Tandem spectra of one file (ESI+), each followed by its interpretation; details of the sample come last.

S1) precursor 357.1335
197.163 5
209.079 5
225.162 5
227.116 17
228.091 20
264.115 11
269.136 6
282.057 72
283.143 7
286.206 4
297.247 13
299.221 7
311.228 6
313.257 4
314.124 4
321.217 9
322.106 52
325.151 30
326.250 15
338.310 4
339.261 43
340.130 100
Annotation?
Composition C12H25N2O8S+; not identified further. A better scan would help confirm this. tR 202 s.

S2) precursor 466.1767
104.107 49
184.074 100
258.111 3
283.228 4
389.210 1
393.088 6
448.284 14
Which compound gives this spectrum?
Low-mass fragments fit 104.107 C5H14NO+. Commonly read as 104.107 (choline), though other structures fit. Candidate ion formulas, none certain: C19H34NO8P2+ (score 0.15, explains 87%). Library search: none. tR 305 s.

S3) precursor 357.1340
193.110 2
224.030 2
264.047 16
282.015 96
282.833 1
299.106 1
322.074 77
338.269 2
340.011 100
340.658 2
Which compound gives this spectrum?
Composition C12H25N2O8S+; not identified further. A better scan would help confirm this. Much of the strong signal is not assigned to this ion. tR 163 s.

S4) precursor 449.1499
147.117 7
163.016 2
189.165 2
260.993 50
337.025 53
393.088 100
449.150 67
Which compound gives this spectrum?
Mass differences fit C4H8 to 393.088. Low-mass fragments fit 147.117 C11H15+. Candidate ion formulas, none certain: C19H31O8P2+ (score 0.47, explains 100%); C24H27NaO5P+ (score 0.12, explains 100%). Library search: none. tR 330 s.

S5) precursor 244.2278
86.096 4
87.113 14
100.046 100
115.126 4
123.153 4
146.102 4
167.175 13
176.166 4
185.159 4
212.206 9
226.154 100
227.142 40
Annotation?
Tentative composition C14H30NO2+. A better scan would help confirm this. tR 244 s.

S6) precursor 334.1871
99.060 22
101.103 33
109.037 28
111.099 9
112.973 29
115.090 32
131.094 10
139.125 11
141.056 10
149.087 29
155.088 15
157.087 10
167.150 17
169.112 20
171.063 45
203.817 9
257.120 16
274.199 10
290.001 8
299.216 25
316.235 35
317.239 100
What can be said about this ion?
Low-mass fragments fit 157.087 C8H13O3+, 141.056 C7H9O3+. No formula scored well. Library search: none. tR 16 s.

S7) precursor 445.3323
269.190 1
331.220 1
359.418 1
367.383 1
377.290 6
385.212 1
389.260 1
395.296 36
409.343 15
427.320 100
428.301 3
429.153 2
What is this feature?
Composition C28H45O4+; not identified further. A better scan would help confirm this. tR 421 s.

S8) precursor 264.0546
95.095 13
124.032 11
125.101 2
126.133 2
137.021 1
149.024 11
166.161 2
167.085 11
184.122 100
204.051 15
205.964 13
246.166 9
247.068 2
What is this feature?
Tentative composition C9H14NO6S+. A better scan would help confirm this. Much of the strong signal is not assigned to this ion. tR 179 s.

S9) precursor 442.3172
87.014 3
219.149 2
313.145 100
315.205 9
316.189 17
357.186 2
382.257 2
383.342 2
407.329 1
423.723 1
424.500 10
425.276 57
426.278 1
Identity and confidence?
Composition C24H44NO6+; not identified further. A better scan would help confirm this. Much of the strong signal is not assigned to this ion. tR 403 s.

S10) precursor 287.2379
135.081 7 C9H11O+
177.068 2
269.228 2 C20H29+
287.238 100 C20H31O+ precursor
Which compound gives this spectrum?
C20H31O+; most likely C20H30O as [M+H]+. No structure assigned. A better scan would help confirm this. tR 558 s.

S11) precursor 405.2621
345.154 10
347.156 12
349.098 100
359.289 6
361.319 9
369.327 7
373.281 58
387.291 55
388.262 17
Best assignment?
Composition C22H38NaO5+; not identified further. This ion alone may not settle the call. tR 376 s.

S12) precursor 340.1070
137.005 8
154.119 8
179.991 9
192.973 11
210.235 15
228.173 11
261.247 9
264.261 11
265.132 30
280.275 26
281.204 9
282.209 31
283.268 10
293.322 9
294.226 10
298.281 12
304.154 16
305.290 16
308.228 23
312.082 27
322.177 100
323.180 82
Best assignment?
Composition C12H22NO8S+; not identified further. This ion alone may not settle the call. tR 176 s.

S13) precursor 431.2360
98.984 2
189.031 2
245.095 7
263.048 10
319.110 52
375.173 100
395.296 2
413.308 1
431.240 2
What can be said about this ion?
Mass differences fit C4H8 to 375.173. Candidate ion formulas, none certain: C25H36O4P+ (score 0.21, explains 91%). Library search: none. tR 322 s.

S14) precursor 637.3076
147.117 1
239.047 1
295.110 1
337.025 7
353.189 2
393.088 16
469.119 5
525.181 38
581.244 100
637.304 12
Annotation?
Mass differences fit C4H8 to 581.244. Candidate ion formulas, none certain: C33H51O8P2+ (score 0.12, explains 100%). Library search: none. tR 541 s.

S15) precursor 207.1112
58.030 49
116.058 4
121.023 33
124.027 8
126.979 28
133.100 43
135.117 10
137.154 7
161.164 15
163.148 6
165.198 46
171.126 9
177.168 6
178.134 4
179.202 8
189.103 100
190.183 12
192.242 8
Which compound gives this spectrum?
Low-mass fragments fit 135.117 C10H15+. No formula scored well. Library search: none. tR 163 s.

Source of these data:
MS platform: LTQ Velos ETD
Method: lipidomics LC-MS/MS positive mode
Run type: pooled QC
Title: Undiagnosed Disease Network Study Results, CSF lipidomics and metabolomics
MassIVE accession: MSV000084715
